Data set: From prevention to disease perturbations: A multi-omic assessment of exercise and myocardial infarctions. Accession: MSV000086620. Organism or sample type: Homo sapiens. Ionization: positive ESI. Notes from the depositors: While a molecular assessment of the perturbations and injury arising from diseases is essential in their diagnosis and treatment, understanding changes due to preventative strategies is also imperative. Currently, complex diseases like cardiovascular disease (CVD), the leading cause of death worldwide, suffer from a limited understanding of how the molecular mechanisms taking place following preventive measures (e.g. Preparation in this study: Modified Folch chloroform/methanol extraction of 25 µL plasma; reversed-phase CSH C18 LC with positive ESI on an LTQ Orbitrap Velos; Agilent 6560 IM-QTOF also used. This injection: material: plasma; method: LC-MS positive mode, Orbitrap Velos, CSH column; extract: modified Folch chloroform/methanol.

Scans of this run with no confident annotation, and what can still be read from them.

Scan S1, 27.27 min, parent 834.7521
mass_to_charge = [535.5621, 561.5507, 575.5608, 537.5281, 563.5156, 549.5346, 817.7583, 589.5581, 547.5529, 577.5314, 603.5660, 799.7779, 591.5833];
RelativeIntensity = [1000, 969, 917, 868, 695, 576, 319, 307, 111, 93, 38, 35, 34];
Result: Tentative composition C52H100NO6+.

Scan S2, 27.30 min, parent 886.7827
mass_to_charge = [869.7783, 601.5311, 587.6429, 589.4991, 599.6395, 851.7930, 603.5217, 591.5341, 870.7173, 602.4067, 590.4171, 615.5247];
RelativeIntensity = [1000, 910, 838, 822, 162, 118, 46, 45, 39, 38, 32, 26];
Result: Tentative composition C56H104NO6+.

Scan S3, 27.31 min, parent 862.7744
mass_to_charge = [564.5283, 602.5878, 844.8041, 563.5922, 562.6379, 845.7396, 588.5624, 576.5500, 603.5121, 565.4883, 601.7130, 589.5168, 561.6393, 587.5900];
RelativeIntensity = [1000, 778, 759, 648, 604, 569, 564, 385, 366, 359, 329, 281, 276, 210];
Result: Tentative composition C54H102NO6+. What was isolated is the M+2 isotope of that ion.
